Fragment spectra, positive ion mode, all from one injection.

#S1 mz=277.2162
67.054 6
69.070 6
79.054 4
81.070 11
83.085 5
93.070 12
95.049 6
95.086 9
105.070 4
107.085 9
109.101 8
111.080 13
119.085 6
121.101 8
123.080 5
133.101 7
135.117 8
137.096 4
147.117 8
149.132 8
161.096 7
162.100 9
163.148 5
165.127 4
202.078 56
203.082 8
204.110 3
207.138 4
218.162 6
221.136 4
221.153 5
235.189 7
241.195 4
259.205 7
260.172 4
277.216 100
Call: Fragments: 111.080 C7H11O+, 93.070 C7H9+. Composition C18H29O2+; not identified further. Confidence 1.00. Retention 9.3 min.

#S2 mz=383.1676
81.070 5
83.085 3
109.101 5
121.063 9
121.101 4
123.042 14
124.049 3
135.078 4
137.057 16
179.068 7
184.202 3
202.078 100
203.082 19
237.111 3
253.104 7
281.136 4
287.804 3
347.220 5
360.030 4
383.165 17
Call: Tentative formulas, best first: C17H28NaO8+ 0.49. Retention 9.3 min.

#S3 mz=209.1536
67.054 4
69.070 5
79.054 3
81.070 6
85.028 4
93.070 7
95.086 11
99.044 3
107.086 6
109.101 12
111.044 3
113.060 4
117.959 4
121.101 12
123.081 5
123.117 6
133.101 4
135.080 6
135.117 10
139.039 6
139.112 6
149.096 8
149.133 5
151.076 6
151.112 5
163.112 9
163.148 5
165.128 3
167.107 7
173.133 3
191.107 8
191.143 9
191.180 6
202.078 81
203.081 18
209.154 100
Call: Main product ions: 121.101 C9H13+, 109.101 C8H13+, 95.086 C7H11+. Ion C13H21O2+, likely [M+H]+ of C13H20O2; structure open. Retention 9.3 min.

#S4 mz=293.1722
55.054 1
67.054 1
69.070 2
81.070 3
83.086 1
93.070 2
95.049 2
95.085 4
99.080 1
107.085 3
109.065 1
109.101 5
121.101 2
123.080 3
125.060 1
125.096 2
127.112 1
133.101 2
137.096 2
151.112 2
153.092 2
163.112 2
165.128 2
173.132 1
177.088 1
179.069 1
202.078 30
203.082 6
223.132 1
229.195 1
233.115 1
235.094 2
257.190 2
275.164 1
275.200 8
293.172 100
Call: Composition C15H26NaO4+; not identified further. Another ion of the same compound would help confirm this. Retention 9.3 min.

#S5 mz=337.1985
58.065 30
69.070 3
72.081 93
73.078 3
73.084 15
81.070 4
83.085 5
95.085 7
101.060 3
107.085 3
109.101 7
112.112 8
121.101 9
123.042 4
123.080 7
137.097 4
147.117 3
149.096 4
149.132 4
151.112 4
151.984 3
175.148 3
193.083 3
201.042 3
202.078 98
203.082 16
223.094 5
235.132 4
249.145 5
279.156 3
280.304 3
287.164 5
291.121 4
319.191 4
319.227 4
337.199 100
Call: Composition C17H30NaO5+; not identified further. Another ion of the same compound would help confirm this. Retention 9.3 min.

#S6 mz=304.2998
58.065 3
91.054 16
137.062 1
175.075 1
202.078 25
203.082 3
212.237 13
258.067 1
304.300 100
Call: Fragment formulas: 212.237 C14H30N+, 91.054 C7H7+, 58.065 C3H8N+. Best ion formula, uncertain: C21H38N+. Confidence 0.82. Retention 9.4 min.

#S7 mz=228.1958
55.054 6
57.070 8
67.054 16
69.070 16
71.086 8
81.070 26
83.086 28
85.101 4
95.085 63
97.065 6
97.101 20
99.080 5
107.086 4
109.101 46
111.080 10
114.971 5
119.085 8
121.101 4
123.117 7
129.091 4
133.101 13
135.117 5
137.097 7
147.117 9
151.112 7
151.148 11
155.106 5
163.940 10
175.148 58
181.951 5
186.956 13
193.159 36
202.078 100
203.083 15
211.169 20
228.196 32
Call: Composition C13H26NO2+; not identified further. Confidence 1.00. Retention 9.4 min.

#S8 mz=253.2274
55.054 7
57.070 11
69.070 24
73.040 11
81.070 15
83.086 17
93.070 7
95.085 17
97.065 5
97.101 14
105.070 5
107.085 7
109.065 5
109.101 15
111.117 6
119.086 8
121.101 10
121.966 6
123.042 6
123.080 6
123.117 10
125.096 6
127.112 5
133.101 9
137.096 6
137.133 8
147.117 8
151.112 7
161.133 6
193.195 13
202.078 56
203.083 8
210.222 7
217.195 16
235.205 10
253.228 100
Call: Best ion formula, uncertain: C15H29N2O+. Another ion of the same compound would help confirm this. Confidence 0.74. Retention 9.4 min.

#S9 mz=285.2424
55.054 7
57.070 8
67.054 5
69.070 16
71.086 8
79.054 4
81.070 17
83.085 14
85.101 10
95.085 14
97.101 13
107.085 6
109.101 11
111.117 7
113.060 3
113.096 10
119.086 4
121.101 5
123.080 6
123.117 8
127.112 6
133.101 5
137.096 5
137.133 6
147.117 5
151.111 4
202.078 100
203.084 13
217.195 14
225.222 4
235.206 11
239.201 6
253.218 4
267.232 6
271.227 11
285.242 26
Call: Ion C17H33O3+, likely [M+H]+ of C17H32O3; structure open. Confidence 0.89. Retention 9.4 min.

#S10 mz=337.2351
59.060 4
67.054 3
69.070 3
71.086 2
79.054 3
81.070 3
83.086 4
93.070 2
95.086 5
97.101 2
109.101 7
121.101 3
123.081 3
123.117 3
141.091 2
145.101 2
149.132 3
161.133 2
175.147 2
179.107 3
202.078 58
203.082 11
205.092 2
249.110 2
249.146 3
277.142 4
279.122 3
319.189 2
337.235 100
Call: Best ion formula, uncertain: C18H34NaO4+. The call may need more than this one scan. Retention 9.5 min.

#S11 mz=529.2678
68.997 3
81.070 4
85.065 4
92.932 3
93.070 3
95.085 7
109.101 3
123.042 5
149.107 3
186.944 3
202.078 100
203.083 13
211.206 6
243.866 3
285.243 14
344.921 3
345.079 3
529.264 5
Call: Probably SQMG 14:0, C23H44O11S, as [M+H]+. Another ion of the same compound would help confirm this. Confidence 0.74. Retention 9.5 min.

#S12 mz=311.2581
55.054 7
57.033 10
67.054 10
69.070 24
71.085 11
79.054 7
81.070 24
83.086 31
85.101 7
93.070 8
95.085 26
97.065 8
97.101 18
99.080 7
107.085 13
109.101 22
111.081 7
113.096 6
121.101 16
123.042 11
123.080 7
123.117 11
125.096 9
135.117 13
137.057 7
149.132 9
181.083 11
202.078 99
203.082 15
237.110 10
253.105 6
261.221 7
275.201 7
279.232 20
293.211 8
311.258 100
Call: Fragment formulas: 95.085 C7H11+, 83.086 C6H11+. Composition C19H35O3+; not identified further. Confidence 1.00. Retention 9.5 min.

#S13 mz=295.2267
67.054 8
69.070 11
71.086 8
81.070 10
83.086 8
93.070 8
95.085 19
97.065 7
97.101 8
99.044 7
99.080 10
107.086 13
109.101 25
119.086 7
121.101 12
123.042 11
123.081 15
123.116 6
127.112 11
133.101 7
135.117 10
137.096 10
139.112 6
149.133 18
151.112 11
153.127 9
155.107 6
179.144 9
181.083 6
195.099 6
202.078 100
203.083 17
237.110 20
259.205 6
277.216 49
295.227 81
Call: Assigned ions: 277.216 C18H29O2+, 109.101 C8H13+, 95.085 C7H11+. Ion C18H31O3+, likely [M+H]+ of C18H30O3; structure open. Confidence 0.90. Retention 9.6 min.

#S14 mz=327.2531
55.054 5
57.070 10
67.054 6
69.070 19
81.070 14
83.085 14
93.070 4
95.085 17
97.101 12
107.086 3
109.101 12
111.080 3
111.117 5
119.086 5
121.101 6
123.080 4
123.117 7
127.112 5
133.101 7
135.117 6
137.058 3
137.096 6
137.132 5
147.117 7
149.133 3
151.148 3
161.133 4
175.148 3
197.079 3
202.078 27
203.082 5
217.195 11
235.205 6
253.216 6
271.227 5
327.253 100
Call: Composition C19H35O4+; not identified further. Confidence 1.00. Retention 9.6 min.

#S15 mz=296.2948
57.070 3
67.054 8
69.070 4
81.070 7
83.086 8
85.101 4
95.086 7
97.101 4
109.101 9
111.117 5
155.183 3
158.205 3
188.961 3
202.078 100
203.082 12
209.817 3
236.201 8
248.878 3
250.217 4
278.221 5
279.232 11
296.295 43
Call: Best ion formula, uncertain: C19H38NO+. The call may need more than this one scan. Some main peaks are unassigned, so the spectrum may be mixed. Retention 9.6 min.

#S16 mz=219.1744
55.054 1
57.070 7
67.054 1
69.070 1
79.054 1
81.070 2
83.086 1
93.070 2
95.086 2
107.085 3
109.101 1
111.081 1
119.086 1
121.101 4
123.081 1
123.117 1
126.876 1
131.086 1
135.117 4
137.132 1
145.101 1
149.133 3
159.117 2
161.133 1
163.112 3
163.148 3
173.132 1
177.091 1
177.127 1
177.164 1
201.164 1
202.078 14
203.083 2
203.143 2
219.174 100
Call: Fragment formulas: 163.112 C11H15O+, 149.133 C11H17+, 135.117 C10H15+, 121.101 C9H13+, 107.085 C8H11+, 57.070 C4H9+. Composition C15H23O+; not identified further. Confidence 1.00. Retention 9.6 min.

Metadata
Listed for the study as a whole: Synechococcus, environmental samples
Instrument: Orbitrap Exploris 480
Preparation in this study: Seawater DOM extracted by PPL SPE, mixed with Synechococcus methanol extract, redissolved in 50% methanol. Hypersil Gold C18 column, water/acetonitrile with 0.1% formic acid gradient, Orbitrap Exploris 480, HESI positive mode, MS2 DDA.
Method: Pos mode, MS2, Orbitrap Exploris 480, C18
Material: algal extract only
Dataset: DOM Interlab Ring Trial LCMS - Lab 26
Keywords: LCMS, DOM, Algal, Interlab
